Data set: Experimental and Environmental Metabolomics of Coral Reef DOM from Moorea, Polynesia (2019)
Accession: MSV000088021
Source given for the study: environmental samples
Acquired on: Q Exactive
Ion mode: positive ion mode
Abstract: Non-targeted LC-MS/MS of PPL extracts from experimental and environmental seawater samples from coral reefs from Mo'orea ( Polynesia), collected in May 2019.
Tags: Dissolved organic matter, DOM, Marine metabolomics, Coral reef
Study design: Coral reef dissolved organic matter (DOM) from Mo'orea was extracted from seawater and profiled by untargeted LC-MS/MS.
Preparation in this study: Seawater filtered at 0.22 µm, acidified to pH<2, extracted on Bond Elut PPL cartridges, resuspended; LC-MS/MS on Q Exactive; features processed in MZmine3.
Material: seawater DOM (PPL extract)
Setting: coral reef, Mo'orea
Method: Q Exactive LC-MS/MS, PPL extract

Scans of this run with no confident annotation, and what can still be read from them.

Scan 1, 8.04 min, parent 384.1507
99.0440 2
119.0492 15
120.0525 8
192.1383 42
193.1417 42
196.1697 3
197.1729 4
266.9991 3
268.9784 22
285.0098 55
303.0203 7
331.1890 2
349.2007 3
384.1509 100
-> Reads as siloxane background ion. A better scan would help confirm this.

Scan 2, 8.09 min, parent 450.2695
79.0545 3
81.0701 3
83.0857 7 C6H11+
97.1013 26 C7H13+
107.0856 9 C8H11+
125.0962 40 C8H13O+
135.0806 5 C9H11O+
153.0912 5 C9H13O2+
171.1018 15 C9H15O3+
189.1123 40 C9H17O4+
227.1280 100 C12H19O4+
245.1386 42 C12H21O5+
397.2231 21 C21H33O7+ (2 H2O + NH3 lost)
415.2332 57 C21H35O8+ (H2O + NH3 lost)
-> Tentative composition C21H40NO9+.

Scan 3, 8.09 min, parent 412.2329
85.0649 74 C5H9O+
95.0855 8 C7H11+
107.0855 23 C8H11+
109.0648 17 C7H9O+
121.1012 34 C9H13+
125.0961 12 C8H13O+
131.0856 9 C10H11+
139.1118 13 C9H15O+
149.0598 35 C9H9O2+
149.0963 21 C10H13O+
167.1068 100 C10H15O2+
185.1174 11 C10H17O3+
336.0935 86
354.1042 19
-> Likely formula C21H30O7 ([M+NH4]+, ion C21H34NO7+).

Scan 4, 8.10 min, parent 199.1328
81.0701 6 C6H9+
83.0857 4 C6H11+
91.0543 3 C7H7+
93.0699 3 C7H9+
95.0855 4 C7H11+
99.0441 3 C5H7O2+
107.0855 3 C8H11+ (C3H8O3 lost)
109.1012 33 C8H13+ (C3H6O3 lost)
119.0855 5 C9H11+ (C2H8O3 lost)
137.0961 3 C9H13O+ (C2H6O2 lost)
143.0856 7
157.1013 14
171.1168 3
199.1329 100 precursor
-> Likely formula C11H18O3 ([M+H]+, ion C11H19O3+).

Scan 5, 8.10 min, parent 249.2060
93.0699 39 C7H9+
101.0961 14 C6H13O+
107.0855 64 C8H11+
109.0648 21 C7H9O+
117.0910 52 C6H13O2+
121.1012 24 C9H13+
122.1090 100
168.9509 30
171.1168 13
173.0962 31
173.1536 15 C10H21O2+ (C3H8O2 lost)
200.1559 19
213.1276 13
231.1380 24
-> Tentative composition C13H29O4+.

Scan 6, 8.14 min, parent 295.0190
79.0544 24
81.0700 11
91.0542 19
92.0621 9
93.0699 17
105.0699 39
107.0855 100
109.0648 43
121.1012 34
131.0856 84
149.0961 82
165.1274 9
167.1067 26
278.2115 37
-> By mass alone: 93.0699 C7H9+, 91.0542 C7H7+, 81.0700 C6H9+, 79.0544 C6H7+. Commonly read as 91.0542 (benzyl or tropylium), though other structures fit. Formula: undetermined. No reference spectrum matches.

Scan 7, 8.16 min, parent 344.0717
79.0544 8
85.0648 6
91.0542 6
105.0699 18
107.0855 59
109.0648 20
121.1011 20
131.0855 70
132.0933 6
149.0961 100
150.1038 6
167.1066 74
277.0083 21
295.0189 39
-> By mass alone: 131.0855 C10H11+, 121.1011 C9H13+, 109.0648 C7H9O+, 107.0855 C8H11+, 105.0699 C8H9+, 91.0542 C7H7+, 85.0648 C5H9O+, 79.0544 C6H7+. Formula candidates: C15H19ClNO4S+ (score 0.15, explains 100%). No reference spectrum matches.

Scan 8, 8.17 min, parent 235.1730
77.0057 1
85.0107 1
87.0263 9 C4H7S+
105.0369 5 C4H9OS+
109.1011 2
111.1168 4
133.1011 1
145.1045 10 C8H17S+ (C4H10O2 lost)
157.1013 1
159.1168 3
161.0994 58 C8H17OS+ (C4H10O lost)
173.1324 2
217.1620 100 C12H25OS+ (H2O lost)
235.1713 5 precursor
-> Likely formula C12H26O2S ([M+H]+, ion C12H27O2S+).

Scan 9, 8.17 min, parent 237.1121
75.0443 8 C3H7O2+
93.0699 6 C7H9+
95.0492 6 C6H7O+
97.0648 58 C6H9O+
105.0335 57 C7H5O+
109.0649 7 C7H9O+
115.0754 100 C6H11O2+
133.1012 6 C10H13+
159.1169 6 C12H15+ (CH2O4 lost)
163.0749 35 C10H11O2+ (C3H6O2 lost)
163.0948 24
177.1274 6
219.1371 9
219.1559 44
-> Tentative composition C13H17O4+.

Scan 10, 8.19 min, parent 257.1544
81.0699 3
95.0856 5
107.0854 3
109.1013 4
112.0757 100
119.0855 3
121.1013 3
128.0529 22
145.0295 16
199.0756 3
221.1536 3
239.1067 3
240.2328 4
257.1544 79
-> Tentative composition C17H21O2+. May be an in-source fragment. Some main peaks are unassigned, so the spectrum may be mixed.

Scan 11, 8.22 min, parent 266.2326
81.0700 2
97.1012 7 C7H13+
99.0803 2
101.0962 4 C6H13O+
109.0648 2
115.1118 70 C7H15O+ from *C(C)COCCCC
117.0910 40 C6H13O2+ from *CC(C)OCC(C)O
137.0597 8
155.0702 4
173.0812 5
173.1537 100 C10H21O2+ from *C(C)COC(C)COCCCC
231.1956 2
249.1527 2
249.2062 58 C13H29O4+ (NH3 lost)
-> [M+NH4]+ of C13H28O4, probably Tri(propylene glycol) butyl ether, CCCCOCC(C)OCC(C)OCC(C)O. Likely class: Organooxygen compounds.
Ranked candidates for C13H28O4 [M+NH4]+: Tri(propylene glycol) butyl ether, CCCCOCC(C)OCC(C)OCC(C)O 0.70 | 3-[3-(3-butoxypropoxy)propoxy]propan-1-ol, CCCCOCCCOCCCOCCCO 0.08 | something else 0.22

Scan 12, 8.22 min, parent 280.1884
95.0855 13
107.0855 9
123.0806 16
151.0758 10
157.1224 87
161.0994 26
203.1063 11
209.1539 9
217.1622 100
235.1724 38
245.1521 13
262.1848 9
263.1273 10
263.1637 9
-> Neutral losses: H2O + NH3 to 245.1521. By mass alone: 157.1224 C9H17O2+, 95.0855 C7H11+. Formula: undetermined. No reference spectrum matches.

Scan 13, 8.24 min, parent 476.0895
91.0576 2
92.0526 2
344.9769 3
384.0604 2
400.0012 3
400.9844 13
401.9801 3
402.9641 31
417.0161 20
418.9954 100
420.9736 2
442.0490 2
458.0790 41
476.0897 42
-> Neutral losses: H2O to 458.0790, C3H9N to 417.0161. Formula: undetermined. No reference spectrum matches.

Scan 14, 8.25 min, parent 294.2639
81.0700 13 C6H9+
95.0856 12 C7H11+
99.0441 17 C5H7O2+
107.0856 18 C8H11+
109.1014 12 C8H13+
115.1118 68 C7H15O+
117.0911 27 C6H13O2+
133.1013 12 C10H13+
154.1229 15 C9H16NO+
171.1382 24
173.1537 100
222.1466 20
249.2064 84 C13H29O4+ (C2H7N lost)
259.1339 13
-> Likely formula C15H32O4 ([M+NH4]+, ion C15H36NO4+).
Ranked candidates for C15H32O4 [M+NH4]+: 1-[2-[2-(2-ethoxypropoxy)propoxy]propoxy]butane, CCCCOCC(C)OCC(C)OCC(C)OCC 0.10 | something else 0.90

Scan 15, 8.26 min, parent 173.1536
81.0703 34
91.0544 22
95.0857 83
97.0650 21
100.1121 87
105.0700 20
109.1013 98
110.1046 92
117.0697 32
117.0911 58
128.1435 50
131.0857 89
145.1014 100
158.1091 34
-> Neutral losses: C4H8 to 117.0911. By mass alone: 128.1435 C8H18N+, 117.0911 C6H13O2+, 100.1121 C6H14N+. Formula: undetermined. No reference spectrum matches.

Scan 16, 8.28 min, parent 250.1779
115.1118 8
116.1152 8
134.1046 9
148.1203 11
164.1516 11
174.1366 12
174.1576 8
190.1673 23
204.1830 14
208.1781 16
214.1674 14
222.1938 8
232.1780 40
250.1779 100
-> Ion formula C13H25NNaO2+; adduct and structure open. Another ion of the same compound would help confirm this.

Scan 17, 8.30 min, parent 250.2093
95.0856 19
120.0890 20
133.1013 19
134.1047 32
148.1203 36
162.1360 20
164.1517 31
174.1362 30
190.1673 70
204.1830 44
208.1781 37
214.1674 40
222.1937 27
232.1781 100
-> Tentative composition C13H29O4+. What was isolated is the M+1 isotope of that ion.

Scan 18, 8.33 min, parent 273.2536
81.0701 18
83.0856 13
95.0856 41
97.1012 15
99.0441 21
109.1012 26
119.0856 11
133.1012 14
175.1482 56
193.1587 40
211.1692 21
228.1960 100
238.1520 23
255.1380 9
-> Neutral losses: C2H7N to 228.1960. By mass alone: 109.1012 C8H13+, 97.1012 C7H13+, 95.0856 C7H11+, 83.0856 C6H11+, 81.0701 C6H9+. Formula candidates: C15H33N2O2+ (score 0.08, explains 60%). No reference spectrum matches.

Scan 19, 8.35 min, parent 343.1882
83.0857 48 C6H11+
89.0597 16 C4H9O2+
98.9842 92 H4O4P+
101.0961 41 C6H13O+
107.0855 12 C8H11+
123.0803 13 C8H11O+
124.9999 39 C2H6O4P+
143.0105 89 C2H8O5P+
199.0729 29 C6H16O5P+
243.0994 100 C8H20O6P+
293.1864 12
311.1971 35
325.2130 16
343.1897 48 precursor
-> Tentatively bis(2-butoxyethyl) 2-hydroxyethyl phosphate, CCCCOCCOP(=O)(OCCO)OCCOCCCC (C14H31O7P, [M+H]+). Likely class: Organic phosphoric acids and derivatives.
Ranked candidates for C14H31O7P [M+H]+: bis(2-butoxyethyl) 2-hydroxyethyl phosphate, CCCCOCCOP(=O)(OCCO)OCCOCCCC 0.59 | CCCCOCCOCCOP(=O)(O)OCCOCCCC (in silico) 0.05 | something else 0.36

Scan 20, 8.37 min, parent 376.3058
85.0648 32 C5H9O+
95.0491 32 C6H7O+
95.0855 32 C7H11+
107.0856 38 C8H11+
109.0650 36 C7H9O+
109.1013 40 C8H13+
121.0647 45 C8H9O+
125.0964 32 C8H13O+
129.0700 100 C10H9+
135.0805 48 C9H11O+
187.0966 45 C9H15O4+
191.1057 33
206.1175 35
295.2260 57 C18H31O3+ (C2H11NO2 lost)
-> Tentative composition C20H42NO5+. A better scan would help confirm this.

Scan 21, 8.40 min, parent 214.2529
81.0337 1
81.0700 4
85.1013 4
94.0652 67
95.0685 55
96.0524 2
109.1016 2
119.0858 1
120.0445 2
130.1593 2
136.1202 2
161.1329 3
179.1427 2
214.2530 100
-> Ion formula C14H32N+; adduct and structure open.

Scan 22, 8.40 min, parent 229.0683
81.0701 8 C6H9+
82.0734 5
83.0857 6
95.0855 15
96.0889 13
97.1012 4
98.1044 4
109.1012 9
110.1045 10
134.1046 5
176.1516 19
194.1621 8
212.0654 100 C14H12S+•
229.0683 65 precursor
-> Tentative composition C14H13OS+.

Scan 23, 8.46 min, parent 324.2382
95.0855 52 C7H11+
99.0441 5 C5H7O2+
103.0390 15 C4H7O3+
103.0754 31 C5H11O2+
123.0804 17 C8H11O+
137.0962 6 C9H13O+
141.0910 14 C8H13O2+
155.1067 7 C9H15O2+
167.1067 25 C10H15O2+
185.1173 100
199.1328 59
229.1435 19 C12H21O4+ (C3H13NO2 lost)
243.1591 14 C13H23O4+ (C2H11NO2 lost)
261.1696 10 C13H25O5+ (C2H9NO lost)
-> Likely formula C15H30O6 ([M+NH4]+, ion C15H34NO6+).

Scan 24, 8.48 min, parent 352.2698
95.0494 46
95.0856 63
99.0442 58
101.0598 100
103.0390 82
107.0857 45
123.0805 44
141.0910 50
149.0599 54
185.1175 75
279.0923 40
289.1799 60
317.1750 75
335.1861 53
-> By mass alone: 141.0910 C8H13O2+, 123.0805 C8H11O+, 107.0857 C8H11+, 103.0390 C4H7O3+, 101.0598 C5H9O2+, 99.0442 C5H7O2+, 95.0856 C7H11+, 95.0494 C6H7O+. Formula: undetermined. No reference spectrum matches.

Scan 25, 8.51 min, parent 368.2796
81.0700 14 C6H9+
95.0492 32 C6H7O+
95.0855 15 C7H11+
101.0597 15 C5H9O2+
107.0853 14 C8H11+
109.0645 14 C7H9O+
133.1011 14 C10H13+
141.0545 49 C7H9O3+
149.0598 100 C9H9O2+
197.1720 14
287.2010 17 C19H27O2+ (C2H11NO2 lost)
315.1953 15
333.1689 13
333.2062 19
-> Likely formula C21H34O4 ([M+NH4]+, ion C21H38NO4+).

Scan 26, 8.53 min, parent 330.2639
93.0699 37 C7H9+
95.0492 31 C6H7O+
107.0855 59 C8H11+
109.1012 40 C8H13+
121.1014 40 C9H13+
149.0962 31 C10H13O+
151.0755 100 C9H11O2+
153.0911 64 C9H13O2+
159.1165 31 C12H15+
179.1428 33 C12H19O+
181.1224 46 C11H17O2+
221.1538 60
235.1692 32 C15H23O2+ (C3H13NO2 lost)
277.1802 55
-> Likely formula C18H32O4 ([M+NH4]+, ion C18H36NO4+). A better scan would help confirm this.

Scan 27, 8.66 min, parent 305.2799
81.0700 4
95.0855 5 C7H11+
119.0855 2
133.1011 3
161.1325 5 C12H17+
178.1591 1
179.1430 3
196.1695 15
211.1691 4
214.1801 4
224.2011 2
228.1959 100 C13H26NO2+ (C3H11NO lost)
241.2274 10 C14H29N2O+ (C2H8O2 lost)
287.1998 2
-> Tentative composition C16H37N2O3+. Another ion of the same compound would help confirm this.

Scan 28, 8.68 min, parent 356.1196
95.0855 2
107.0855 2
109.1012 4 C8H13+
125.0960 2
154.1227 43 C9H16NO+
172.1332 20 C9H18NO2+
266.0148 3
282.0465 4
283.0303 4
284.0257 15 C8H14NO6S2+ (C5H12 lost)
292.0311 3
297.0460 2
308.0621 9 C11H18NO5S2+ (C2H8O lost)
324.0934 100 C12H22NO5S2+ (CH4O lost)
-> Tentative composition C13H26NO6S2+. Another ion of the same compound would help confirm this.

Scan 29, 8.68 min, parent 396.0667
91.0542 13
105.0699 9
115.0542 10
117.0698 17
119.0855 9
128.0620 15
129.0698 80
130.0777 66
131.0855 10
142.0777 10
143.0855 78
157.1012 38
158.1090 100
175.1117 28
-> By mass alone: 157.1012 C12H13+, 143.0855 C11H11+, 131.0855 C10H11+, 129.0698 C10H9+, 119.0855 C9H11+, 117.0698 C9H9+, 115.0542 C9H7+, 105.0699 C8H9+, 91.0542 C7H7+. Formula candidates: C18H19ClNO5S+ (score 0.15, explains 100%); C11H20NNaO11P+ (score 0.08, explains 100%). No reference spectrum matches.
